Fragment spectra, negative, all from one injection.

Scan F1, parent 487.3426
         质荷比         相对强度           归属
    387.2884           35  C25H39O3-
    403.3045            7   C29H39O-
    426.3486            6
    427.2975           10
    442.3456           10
    443.3673           33
    469.3315           29  C30H45O4-
    469.3616           11
    470.3458           11
    487.3408          100  precursor
Interpretation: Ion formula probably C30H47O5-. Elutes at 1.1 min. CE 20.

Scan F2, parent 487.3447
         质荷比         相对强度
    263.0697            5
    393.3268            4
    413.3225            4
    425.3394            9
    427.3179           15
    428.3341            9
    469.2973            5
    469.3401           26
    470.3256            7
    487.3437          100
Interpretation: Ion formula probably C30H47O5-. Elutes at 1.1 min. CE 20.

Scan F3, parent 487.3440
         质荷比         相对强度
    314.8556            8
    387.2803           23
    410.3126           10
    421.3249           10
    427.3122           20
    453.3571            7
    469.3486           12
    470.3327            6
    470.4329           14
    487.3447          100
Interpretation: Ion formula probably C30H47O5-. This scan alone may not settle the call. Elutes at 1.1 min. CE 20.

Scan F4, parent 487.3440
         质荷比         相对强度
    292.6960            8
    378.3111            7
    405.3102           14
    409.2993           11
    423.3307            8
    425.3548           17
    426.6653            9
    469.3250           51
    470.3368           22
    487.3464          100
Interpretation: Ion formula probably C30H47O5-. Elutes at 1.1 min. CE 20.

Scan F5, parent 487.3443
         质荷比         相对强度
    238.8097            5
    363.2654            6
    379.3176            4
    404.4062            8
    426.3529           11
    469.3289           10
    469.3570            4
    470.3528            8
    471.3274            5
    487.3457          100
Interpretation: Ion formula probably C30H47O5-. This scan alone may not settle the call. Elutes at 1.1 min. CE 20.

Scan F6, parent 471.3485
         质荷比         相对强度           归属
    335.0343            3
    373.2570            3   C27H33O-
    409.3451            5   C29H45O-
    411.3214            7
    411.3466            5
    427.3596            4  C29H47O2-
    453.3362           37  C30H45O3-
    454.3466           13
    455.3255            4
    471.3473          100  precursor
Interpretation: Ion formula probably C30H47O4-. Elutes at 1.4 min. CE 20.

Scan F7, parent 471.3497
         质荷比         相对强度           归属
    391.3053           12   C28H39O-
    407.3368            7   C29H43O-
    409.3466            5   C29H45O-
    410.3568            3
    411.3207            6
    427.3632            3  C29H47O2-
    453.3341           28  C30H45O3-
    454.3453           14
    469.3340            3
    471.3457          100  precursor
Interpretation: Ion formula probably C30H47O4-. Elutes at 1.4 min. CE 20.

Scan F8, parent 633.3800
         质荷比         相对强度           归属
    145.0315           26    C9H5O2-
    146.0317            5
    160.8405            5
    162.0290            4
    162.8334            4
    163.0382            4
    470.2975            5
    590.3964            4
    615.3846            4
    633.3816          100  precursor
Interpretation: Ion formula probably C39H53O7-. Elutes at 1.4 min. CE 20.

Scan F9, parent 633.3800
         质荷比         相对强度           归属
    145.0284           30    C9H5O2-
    146.0282            7
    162.8375            3
    163.0386            7    C9H7O3-
    409.3775            2
    589.3951            5  C38H53O5-
    590.3907            4
    615.3943            6
    616.3746            3
    633.3829          100  precursor
Interpretation: Composition C39H53O7-; not identified further. This scan alone may not settle the call. Elutes at 1.4 min. CE 20.

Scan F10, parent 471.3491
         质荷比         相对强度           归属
    374.2563            8
    377.2898            4   C27H37O-
    391.3030            4   C28H39O-
    405.3039            9  C25H41O4-
    407.3313            8   C29H43O-
    409.3471            5   C29H45O-
    411.3532            4
    453.3412           48  C30H45O3-
    454.3404           10
    471.3481          100  precursor
Interpretation: Ion formula probably C30H47O4-. Likely class: Prenol lipids. Elutes at 1.4 min. CE 20.

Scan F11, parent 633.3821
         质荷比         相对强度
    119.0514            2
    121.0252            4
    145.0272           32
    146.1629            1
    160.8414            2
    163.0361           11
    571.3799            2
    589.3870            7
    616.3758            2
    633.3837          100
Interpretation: Composition C39H53O7-; not identified further. This scan alone may not settle the call. Elutes at 1.4 min. CE 20.

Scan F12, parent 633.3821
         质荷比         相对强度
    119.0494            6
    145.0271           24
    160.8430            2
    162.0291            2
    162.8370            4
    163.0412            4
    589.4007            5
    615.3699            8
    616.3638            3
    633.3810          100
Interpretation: Composition C39H53O7-; not identified further. This scan alone may not settle the call. Elutes at 1.4 min. CE 20.

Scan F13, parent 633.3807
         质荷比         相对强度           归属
    117.0335            3     C8H5O-
    145.0280           26    C9H5O2-
    146.0301            4
    163.0487            2
    572.3705            2
    589.4078            5
    590.3926            5
    615.3658            5  C39H51O6-
    616.3791            2
    633.3796          100  precursor
Interpretation: Composition C39H53O7-; not identified further. This scan alone may not settle the call. Elutes at 1.4 min. CE 20.

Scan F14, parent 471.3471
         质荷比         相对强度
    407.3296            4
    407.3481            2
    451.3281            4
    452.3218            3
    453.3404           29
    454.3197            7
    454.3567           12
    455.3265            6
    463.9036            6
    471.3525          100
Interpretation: Composition C30H47O4-; not identified further. Elutes at 1.4 min. CE 20.

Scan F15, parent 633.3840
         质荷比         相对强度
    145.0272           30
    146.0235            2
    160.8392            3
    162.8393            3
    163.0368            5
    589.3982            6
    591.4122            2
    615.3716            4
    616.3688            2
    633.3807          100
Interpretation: Composition C39H53O7-; not identified further. This scan alone may not settle the call. Elutes at 1.5 min. CE 20.

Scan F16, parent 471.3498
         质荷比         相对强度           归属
    377.2835            4   C27H37O-
    407.3268            9
    409.3449            7   C29H45O-
    411.3246            4  C28H43O2-
    412.3209            3
    451.3125            3
    453.3374           42  C30H45O3-
    454.3225            4
    454.3515            6
    471.3492          100  precursor
Interpretation: Composition C30H47O4-; not identified further. This scan alone may not settle the call. Elutes at 1.5 min. CE 20.

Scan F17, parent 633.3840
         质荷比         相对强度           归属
    119.0537            3
    145.0289           24    C9H5O2-
    146.0302            4
    163.0323            7
    571.3870            5
    589.3873            8  C38H53O5-
    590.3911            2
    615.3591            3
    616.3716            3
    633.3773          100  precursor
Interpretation: Ion formula probably C39H53O7-. Elutes at 1.5 min. CE 20.

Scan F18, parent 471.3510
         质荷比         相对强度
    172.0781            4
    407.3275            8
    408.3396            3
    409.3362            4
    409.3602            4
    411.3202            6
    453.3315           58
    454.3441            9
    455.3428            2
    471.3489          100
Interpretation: Composition C30H47O4-; not identified further. This scan alone may not settle the call. Elutes at 1.5 min. CE 20.

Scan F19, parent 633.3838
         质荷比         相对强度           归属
    145.0295           31    C9H5O2-
    146.0329            4
    163.0344            9
    163.0452            9
    469.3282            4  C30H45O4-
    589.3934            7  C38H53O5-
    590.3976            5
    591.3908            5
    615.3779            5
    633.3857          100  precursor
Interpretation: Composition C39H53O7-; not identified further. This scan alone may not settle the call. Elutes at 1.5 min. CE 20.

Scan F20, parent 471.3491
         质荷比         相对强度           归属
    405.3255            3
    407.3290           10   C29H43O-
    409.3474            7   C29H45O-
    411.3069            4
    411.3307            4  C28H43O2-
    412.3127            2
    453.3397           43  C30H45O3-
    454.3500           11
    455.3579            2
    471.3498          100  precursor
Interpretation: Ion formula probably C30H47O4-. Elutes at 1.5 min. CE 20.

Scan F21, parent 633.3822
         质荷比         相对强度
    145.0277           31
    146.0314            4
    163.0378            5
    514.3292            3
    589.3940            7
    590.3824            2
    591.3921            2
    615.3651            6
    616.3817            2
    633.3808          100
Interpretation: Composition C39H53O7-; not identified further. This scan alone may not settle the call. Elutes at 1.5 min. CE 20.

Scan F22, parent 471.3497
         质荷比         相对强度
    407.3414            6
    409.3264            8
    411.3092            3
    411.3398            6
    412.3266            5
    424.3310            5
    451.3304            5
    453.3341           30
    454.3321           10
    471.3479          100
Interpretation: Ion formula probably C30H47O4-. Elutes at 1.5 min. CE 20.

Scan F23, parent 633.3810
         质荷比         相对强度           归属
    145.0283           36    C9H5O2-
    146.0309            3
    162.8386            4
    163.0371            6
    513.3168            2   C38H41O-
    571.3762            9  C38H51O4-
    573.3517            2
    615.3553            5
    616.3638            3
    633.3768          100  precursor
Interpretation: Ion formula probably C39H53O7-. Elutes at 1.5 min. CE 20.

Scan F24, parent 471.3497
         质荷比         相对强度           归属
    407.3343            3   C29H43O-
    408.3391            4
    409.3650            3
    411.3336            4
    424.3131            5
    441.0678            3
    453.3412           34  C30H45O3-
    454.3351            9
    455.3406            4
    471.3493          100  precursor
Interpretation: Ion formula probably C30H47O4-. Elutes at 1.5 min. CE 20.

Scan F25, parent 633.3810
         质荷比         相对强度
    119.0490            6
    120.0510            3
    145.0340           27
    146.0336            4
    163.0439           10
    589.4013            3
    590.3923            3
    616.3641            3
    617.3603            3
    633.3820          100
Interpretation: Composition C39H53O7-; not identified further. This scan alone may not settle the call. Elutes at 1.5 min. CE 20.

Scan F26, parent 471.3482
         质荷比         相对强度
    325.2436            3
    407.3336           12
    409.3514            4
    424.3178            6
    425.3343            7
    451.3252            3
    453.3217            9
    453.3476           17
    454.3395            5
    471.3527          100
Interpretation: Ion formula probably C30H47O4-. Elutes at 1.5 min. CE 20.

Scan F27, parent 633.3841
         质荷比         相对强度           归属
    119.0492            5     C8H7O-
    145.0280           32    C9H5O2-
    146.0359            3
    160.8459            3
    162.8351            6
    163.0392            8    C9H7O3-
    571.3926            3
    589.3938           14  C38H53O5-
    590.4982            8
    633.3828          100  precursor
Interpretation: Composition C39H53O7-; not identified further. This scan alone may not settle the call. Elutes at 1.5 min. CE 20.

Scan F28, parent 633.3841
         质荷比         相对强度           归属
    119.0489            4     C8H7O-
    145.0301           38    C9H5O2-
    146.0365            2
    162.8403            4
    163.0398           18    C9H7O3-
    164.0469            2
    571.3411            2  C37H47O5-
    589.3898           14  C38H53O5-
    616.3706            7
    633.3778          100  precursor
Interpretation: Composition C39H53O7-; not identified further. This scan alone may not settle the call. Elutes at 1.5 min. CE 20.

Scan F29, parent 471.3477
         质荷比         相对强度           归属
    376.2692            7
    408.3240            5
    409.3345            5
    410.3486            5
    411.3240            8  C28H43O2-
    452.3249            5
    453.3223            9
    453.3412           20  C30H45O3-
    454.3474            7
    471.3531          100  precursor
Interpretation: Ion formula probably C30H47O4-. Elutes at 1.5 min. CE 20.

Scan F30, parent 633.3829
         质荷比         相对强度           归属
    145.0302           41    C9H5O2-
    160.8425            3
    162.8432            8
    571.3730            3
    589.4045            3
    591.3012            3
    615.3674           12  C39H51O6-
    631.3793            2
    631.4620            3
    633.3799          100  precursor
Interpretation: Composition C39H53O7-; not identified further. This scan alone may not settle the call. Elutes at 1.5 min. CE 20.

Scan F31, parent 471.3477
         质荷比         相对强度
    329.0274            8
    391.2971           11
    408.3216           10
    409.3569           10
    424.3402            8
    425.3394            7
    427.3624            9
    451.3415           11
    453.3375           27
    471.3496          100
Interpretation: Ion formula probably C30H47O4-. Elutes at 1.5 min. CE 20.

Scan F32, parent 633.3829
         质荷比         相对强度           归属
    145.0307           30    C9H5O2-
    146.0366            9
    160.8416            7
    163.0393           22    C9H7O3-
    164.0381           10
    469.5027            8
    591.3945            5
    615.3678           15  C39H51O6-
    616.3740           10
    633.3819          100  precursor
Interpretation: Composition C39H53O7-; not identified further. This scan alone may not settle the call. Elutes at 1.5 min. CE 20.

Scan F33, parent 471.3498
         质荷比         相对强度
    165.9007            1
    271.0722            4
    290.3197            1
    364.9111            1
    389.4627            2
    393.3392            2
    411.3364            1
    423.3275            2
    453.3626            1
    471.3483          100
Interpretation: Composition C30H47O4-; not identified further. This scan alone may not settle the call. Elutes at 1.7 min. CE 20.

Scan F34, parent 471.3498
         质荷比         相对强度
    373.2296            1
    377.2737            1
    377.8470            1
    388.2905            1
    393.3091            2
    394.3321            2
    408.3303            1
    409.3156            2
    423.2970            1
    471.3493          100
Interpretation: Ion formula probably C30H47O4-. This scan alone may not settle the call. Elutes at 1.7 min. CE 20.

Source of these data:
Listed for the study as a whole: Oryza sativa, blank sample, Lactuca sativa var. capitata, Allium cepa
Instrument: Waters Xevo G2 Q-Tof
Sample metadata: organism: Diospyros kaki; tissue: pericarp
Dataset: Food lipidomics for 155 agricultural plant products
